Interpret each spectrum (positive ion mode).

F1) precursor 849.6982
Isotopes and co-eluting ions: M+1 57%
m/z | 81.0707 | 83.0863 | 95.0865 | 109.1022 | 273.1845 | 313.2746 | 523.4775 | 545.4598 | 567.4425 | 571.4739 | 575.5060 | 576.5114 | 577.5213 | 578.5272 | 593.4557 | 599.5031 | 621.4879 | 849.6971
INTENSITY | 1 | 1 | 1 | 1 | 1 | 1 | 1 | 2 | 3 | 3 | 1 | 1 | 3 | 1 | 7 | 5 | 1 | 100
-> Composition C53H94NaO6+; not identified further. Likely class: Glycerolipids. It comes off at 16.3 min. CE 25.
Annotated peaks: 849.6971: C53H94NaO6+ (precursor); 621.4879: C39H66NaO4+; 577.5213: C35H70NaO4+; 571.4739: C35H64NaO4+; 567.4425: C35H60NaO4+; 523.4775: C33H63O4+; 273.1845: C16H26NaO2+; 109.1022: C8H13+; 95.0865: C7H11+; 83.0863: C6H11+; 81.0707: C6H9+

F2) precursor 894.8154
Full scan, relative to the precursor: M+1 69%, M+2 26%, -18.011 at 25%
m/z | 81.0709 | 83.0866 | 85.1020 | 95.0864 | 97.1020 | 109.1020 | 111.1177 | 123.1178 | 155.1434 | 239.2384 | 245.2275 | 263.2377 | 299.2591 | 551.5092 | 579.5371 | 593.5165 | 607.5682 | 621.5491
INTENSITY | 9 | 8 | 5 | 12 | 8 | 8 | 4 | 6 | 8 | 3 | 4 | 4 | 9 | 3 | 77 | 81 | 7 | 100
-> Best ion formula, uncertain: C55H108NO7+. It comes off at 16.3 min. CE 25.
Annotated peaks: 621.5491: C39H73O5+; 593.5165: C37H69O5+; 579.5371: C37H71O4+; 155.1434: C10H19O+; 123.1178: C9H15+; 111.1177: C8H15+; 109.1020: C8H13+; 97.1020: C7H13+; 95.0864: C7H11+; 85.1020: C6H13+; 83.0866: C6H11+; 81.0709: C6H9+

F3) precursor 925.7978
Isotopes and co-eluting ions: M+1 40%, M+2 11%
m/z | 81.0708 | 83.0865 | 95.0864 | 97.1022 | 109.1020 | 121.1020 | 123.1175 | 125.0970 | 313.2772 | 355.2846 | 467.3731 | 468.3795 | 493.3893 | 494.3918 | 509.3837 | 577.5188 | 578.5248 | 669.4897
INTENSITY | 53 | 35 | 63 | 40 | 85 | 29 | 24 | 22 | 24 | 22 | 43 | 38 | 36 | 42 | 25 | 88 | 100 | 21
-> Best ion formula, uncertain: C58H105N2O6+. Another ion of the same compound would help confirm this. It comes off at 16.4 min. CE 25.
Annotated peaks: 577.5188: C32H69N2O6+; 494.3918: C32H50N2O2+•; 468.3795: C35H48+•; 313.2772: C19H37O3+; 125.0970: C8H13O+; 123.1175: C9H15+; 121.1020: C9H13+; 109.1020: C8H13+; 97.1022: C7H13+; 95.0864: C7H11+; 83.0865: C6H11+; 81.0708: C6H9+

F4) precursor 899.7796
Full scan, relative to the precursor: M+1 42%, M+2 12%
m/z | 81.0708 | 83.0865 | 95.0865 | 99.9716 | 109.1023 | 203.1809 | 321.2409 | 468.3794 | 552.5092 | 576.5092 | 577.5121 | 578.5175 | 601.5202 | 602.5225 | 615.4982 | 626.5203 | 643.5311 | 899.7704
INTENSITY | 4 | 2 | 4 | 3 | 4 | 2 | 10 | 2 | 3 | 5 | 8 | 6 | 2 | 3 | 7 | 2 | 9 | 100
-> By mass alone: 109.1023 C8H13+, 95.0865 C7H11+, 83.0865 C6H11+, 81.0708 C6H9+. No confident formula. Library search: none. It comes off at 16.4 min. CE 25.

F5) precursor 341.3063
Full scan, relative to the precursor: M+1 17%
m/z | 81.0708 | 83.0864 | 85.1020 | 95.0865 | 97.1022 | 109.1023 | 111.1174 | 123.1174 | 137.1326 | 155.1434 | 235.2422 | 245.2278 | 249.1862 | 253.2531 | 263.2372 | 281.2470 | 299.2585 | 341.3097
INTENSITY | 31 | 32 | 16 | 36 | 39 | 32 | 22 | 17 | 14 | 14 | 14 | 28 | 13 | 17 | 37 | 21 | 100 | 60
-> Likely formula C21H40O3 ([M+H]+, ion C21H41O3+). It comes off at 16.4 min. CE 25.
Annotated peaks: 341.3097: C21H41O3+ (precursor); 245.2278: C18H29+ loss of C3H12O3; 155.1434: C10H19O+ loss of C11H22O2; 123.1174: C9H15+; 111.1174: C8H15+; 109.1023: C8H13+; 97.1022: C7H13+; 95.0865: C7H11+; 85.1020: C6H13+; 83.0864: C6H11+; 81.0708: C6H9+

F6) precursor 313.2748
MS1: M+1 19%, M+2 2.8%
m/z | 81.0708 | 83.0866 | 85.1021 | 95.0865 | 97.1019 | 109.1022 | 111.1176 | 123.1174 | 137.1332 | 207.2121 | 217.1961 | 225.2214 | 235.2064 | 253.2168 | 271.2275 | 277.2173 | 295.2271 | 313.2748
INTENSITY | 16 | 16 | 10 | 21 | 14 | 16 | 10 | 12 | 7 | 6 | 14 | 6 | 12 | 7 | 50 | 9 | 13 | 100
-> Composition C19H37O3+; not identified further. May be an in-source fragment. It comes off at 16.4 min. CE 25.
Annotated peaks: 313.2748: C19H37O3+ (precursor); 217.1961: C16H25+ loss of C3H12O3; 207.2121: C15H27+ loss of C4H10O3; 137.1332: C10H17+ loss of C9H20O3; 123.1174: C9H15+ loss of C10H22O3; 111.1176: C8H15+; 109.1022: C8H13+; 97.1019: C7H13+; 95.0865: C7H11+; 85.1021: C6H13+; 83.0866: C6H11+; 81.0708: C6H9+

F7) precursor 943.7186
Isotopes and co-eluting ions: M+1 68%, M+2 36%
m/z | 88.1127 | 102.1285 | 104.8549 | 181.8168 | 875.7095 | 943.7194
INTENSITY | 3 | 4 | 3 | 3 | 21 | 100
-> Best ion formula, uncertain: C59H100KO6+. Another ion of the same compound would help confirm this. It comes off at 16.4 min. CE 25.

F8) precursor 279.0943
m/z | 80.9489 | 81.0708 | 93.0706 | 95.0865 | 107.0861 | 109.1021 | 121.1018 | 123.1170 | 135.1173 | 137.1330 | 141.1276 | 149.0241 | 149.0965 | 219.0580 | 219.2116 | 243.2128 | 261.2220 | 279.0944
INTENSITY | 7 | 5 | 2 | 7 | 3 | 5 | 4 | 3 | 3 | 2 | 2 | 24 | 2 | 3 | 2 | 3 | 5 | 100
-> Best ion formula, uncertain: C18H16OP+. This scan alone may not settle the call. The spectrum may be mixed. It comes off at 16.4 min. CE 25.

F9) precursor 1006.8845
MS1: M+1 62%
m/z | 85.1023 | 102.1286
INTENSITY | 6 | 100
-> Best ion formula, uncertain: C65H116NO6+. It comes off at 16.4 min. CE 25.
Annotated peaks: 85.1023: C6H13+

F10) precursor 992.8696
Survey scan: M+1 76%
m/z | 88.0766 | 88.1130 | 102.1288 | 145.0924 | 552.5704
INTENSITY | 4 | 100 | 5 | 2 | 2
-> By mass alone: 102.1288 C6H16N+, 88.1130 C5H14N+. No confident formula. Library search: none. It comes off at 16.4 min. CE 25.

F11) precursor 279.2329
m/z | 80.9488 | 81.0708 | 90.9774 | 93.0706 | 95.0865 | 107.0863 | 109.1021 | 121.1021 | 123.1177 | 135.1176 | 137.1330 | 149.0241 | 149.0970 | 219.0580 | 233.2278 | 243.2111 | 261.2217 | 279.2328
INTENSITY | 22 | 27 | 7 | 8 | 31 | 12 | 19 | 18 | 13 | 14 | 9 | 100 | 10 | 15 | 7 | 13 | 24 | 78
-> Composition C18H31O2+; not identified further. The spectrum may be mixed. It comes off at 16.4 min. CE 25.

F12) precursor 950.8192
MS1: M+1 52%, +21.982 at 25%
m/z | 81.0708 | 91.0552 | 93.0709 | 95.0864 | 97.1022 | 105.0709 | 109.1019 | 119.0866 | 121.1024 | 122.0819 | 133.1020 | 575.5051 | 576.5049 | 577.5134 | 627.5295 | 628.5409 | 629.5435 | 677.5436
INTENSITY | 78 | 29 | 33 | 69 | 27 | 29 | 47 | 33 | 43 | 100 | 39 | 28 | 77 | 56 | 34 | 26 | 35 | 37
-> Composition C61H108NO6+; not identified further. Likely class: Glycerolipids. This scan alone may not settle the call. It comes off at 16.4 min. CE 25.
Annotated peaks: 677.5436: C44H71NO4+•; 629.5435: C40H71NO4+•; 627.5295: C40H69NO4+•; 577.5134: C36H67NO4+•; 576.5049: C36H66NO4+; 133.1020: C10H13+; 121.1024: C9H13+; 119.0866: C9H11+; 109.1019: C8H13+; 105.0709: C8H9+; 97.1022: C7H13+; 95.0864: C7H11+; 93.0709: C7H9+; 91.0552: C7H7+; 81.0708: C6H9+

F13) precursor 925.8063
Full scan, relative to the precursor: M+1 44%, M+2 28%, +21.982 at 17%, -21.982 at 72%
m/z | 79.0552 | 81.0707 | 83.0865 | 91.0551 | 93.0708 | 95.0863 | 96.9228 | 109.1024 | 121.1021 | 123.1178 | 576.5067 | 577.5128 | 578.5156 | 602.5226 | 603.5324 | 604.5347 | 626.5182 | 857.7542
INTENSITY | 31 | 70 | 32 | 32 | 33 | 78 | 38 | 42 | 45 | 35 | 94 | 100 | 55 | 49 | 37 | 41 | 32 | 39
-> Composition C59H106NO6+; not identified further. Likely class: Glycerolipids. The selected precursor is its M+1 isotope peak. It comes off at 16.5 min. CE 25.

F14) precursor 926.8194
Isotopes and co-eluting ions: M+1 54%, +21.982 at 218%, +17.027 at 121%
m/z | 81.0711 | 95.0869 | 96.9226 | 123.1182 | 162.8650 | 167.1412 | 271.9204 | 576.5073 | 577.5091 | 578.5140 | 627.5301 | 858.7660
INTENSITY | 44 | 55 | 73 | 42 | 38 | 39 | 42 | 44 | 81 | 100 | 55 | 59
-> Best ion formula, uncertain: C59H108NO6+. It comes off at 16.5 min. CE 25.

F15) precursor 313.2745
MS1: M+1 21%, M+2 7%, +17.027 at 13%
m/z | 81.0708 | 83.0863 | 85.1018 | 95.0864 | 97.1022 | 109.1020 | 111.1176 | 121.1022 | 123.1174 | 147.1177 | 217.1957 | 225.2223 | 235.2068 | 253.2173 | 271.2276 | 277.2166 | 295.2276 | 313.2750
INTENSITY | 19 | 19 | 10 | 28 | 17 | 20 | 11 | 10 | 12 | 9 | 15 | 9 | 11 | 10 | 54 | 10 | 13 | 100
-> Composition C19H37O3+; not identified further. It comes off at 16.5 min. CE 25.
Annotated peaks: 313.2750: C19H37O3+ (precursor); 253.2173: C16H29O2+ loss of C3H8O; 235.2068: C16H27O+ loss of C3H10O2; 225.2223: C15H29O+ loss of C4H8O2; 147.1177: C11H15+ loss of C8H22O3; 123.1174: C9H15+ loss of C10H22O3; 121.1022: C9H13+ loss of C10H24O3; 111.1176: C8H15+; 109.1020: C8H13+; 97.1022: C7H13+; 95.0864: C7H11+; 85.1018: C6H13+; 83.0863: C6H11+; 81.0708: C6H9+

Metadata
Source: Mus musculus
Mass spectrometer: Thermo Q Exactive Plus Orbitrap
Time: 16 weeks
Material: liver
Genotype: wild type
Method: positive mode, reversed phase C18
Treatment: high-fat diet
Sample: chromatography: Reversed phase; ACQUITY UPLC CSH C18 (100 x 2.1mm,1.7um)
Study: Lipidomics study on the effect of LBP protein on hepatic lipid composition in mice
